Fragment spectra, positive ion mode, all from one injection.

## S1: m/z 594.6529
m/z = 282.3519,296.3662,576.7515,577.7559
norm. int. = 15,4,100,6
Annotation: Tentative composition C40H84NO+. It comes off at 4208 s.

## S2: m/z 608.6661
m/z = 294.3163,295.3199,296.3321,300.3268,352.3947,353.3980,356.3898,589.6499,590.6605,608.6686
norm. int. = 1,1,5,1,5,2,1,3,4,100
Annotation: Tentative formulas, best first: C41H86NO+ 0.48. It comes off at 4220 s.

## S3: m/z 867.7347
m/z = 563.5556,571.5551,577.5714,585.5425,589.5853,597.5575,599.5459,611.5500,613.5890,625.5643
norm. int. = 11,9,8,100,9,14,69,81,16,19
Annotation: Composition C54H100NaO6+; not identified further. A better scan would help confirm this. It comes off at 4259 s.

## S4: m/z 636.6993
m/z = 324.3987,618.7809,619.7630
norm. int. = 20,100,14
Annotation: Likely inorganic or metal-containing ion. It comes off at 4320 s.

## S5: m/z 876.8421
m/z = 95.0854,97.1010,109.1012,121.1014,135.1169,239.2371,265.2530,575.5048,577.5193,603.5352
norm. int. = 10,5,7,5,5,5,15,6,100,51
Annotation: Low-mass fragments fit 135.1169 C10H15+, 109.1012 C8H13+, 97.1010 C7H13+, 95.0854 C7H11+. It comes off at 4365 s.

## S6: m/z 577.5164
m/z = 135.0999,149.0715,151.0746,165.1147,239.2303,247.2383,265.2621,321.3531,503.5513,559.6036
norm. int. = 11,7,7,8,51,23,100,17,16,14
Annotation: Composition C37H69O4+; not identified further. A better scan would help confirm this. Much of the strong signal is not assigned to this ion. It comes off at 4383 s.

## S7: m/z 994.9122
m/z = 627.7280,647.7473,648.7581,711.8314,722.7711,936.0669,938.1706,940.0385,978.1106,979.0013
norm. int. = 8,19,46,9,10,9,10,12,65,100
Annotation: Tentative composition C65H120NO5+. This ion alone may not settle the call. Much of the strong signal is not assigned to this ion. It comes off at 4410 s.

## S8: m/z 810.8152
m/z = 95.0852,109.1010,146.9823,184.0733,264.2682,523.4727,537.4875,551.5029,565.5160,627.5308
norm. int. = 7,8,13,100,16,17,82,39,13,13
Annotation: Low-mass fragments fit 109.1010 C8H13+, 95.0852 C7H11+. It comes off at 4432 s.

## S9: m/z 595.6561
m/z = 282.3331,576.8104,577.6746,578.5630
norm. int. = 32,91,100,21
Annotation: Likely inorganic or metal-containing ion. It comes off at 4435 s.

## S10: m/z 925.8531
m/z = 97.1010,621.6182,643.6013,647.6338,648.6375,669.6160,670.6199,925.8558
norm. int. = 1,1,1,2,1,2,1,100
annotation = C7H13+,C41H81O3+,-,-,-,C43H82NaO3+,-,precursor
Annotation: Tentative composition C59H114NaO5+. It comes off at 4449 s.

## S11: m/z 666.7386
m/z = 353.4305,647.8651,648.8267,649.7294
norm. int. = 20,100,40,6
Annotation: Likely inorganic or metal-containing ion. It comes off at 4467 s.

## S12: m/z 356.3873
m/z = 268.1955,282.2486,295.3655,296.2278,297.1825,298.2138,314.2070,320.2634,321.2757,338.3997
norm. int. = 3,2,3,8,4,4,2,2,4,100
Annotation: Tentative composition C23H50NO+. A better scan would help confirm this. Much of the strong signal is not assigned to this ion. It comes off at 4489 s.

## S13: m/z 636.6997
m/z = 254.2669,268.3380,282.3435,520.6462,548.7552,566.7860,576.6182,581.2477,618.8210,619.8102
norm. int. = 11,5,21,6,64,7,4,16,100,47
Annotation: Likely inorganic or metal-containing ion. It comes off at 4521 s.

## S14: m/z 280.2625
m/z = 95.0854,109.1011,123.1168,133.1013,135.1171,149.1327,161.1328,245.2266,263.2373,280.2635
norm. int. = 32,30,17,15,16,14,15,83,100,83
annotation = C7H11+ (C11H23NO lost),C8H13+ (C10H21NO lost),C9H15+ (C9H19NO lost),C10H13+ (C8H21NO lost),C10H15+ (C8H19NO lost),C11H17+ (C7H17NO lost),-,C18H29+ (H2O + NH3 lost),C18H31O+ (NH3 lost),precursor
Annotation: Ion C18H34NO+, likely [M+H]+ of C18H33NO; structure open. Likely class: Fatty Acyls. It comes off at 4743 s.

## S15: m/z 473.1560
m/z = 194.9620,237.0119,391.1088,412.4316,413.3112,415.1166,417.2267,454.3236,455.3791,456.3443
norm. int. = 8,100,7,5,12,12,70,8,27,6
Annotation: Tentative composition C23H26ClN4O5+. A better scan would help confirm this. It comes off at 5000 s.

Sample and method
Organism: Homo sapiens
MS platform: LTQ Orbitrap Velos
Study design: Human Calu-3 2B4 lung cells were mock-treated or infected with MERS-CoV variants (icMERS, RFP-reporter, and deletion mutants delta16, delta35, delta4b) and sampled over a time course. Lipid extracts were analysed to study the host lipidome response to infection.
Sample metadata: treatment: MERS-CoV delta4b mutant infection; method: lipidomics, positive mode; time: 18 hours; material: Calu-3 2B4 cells
Title: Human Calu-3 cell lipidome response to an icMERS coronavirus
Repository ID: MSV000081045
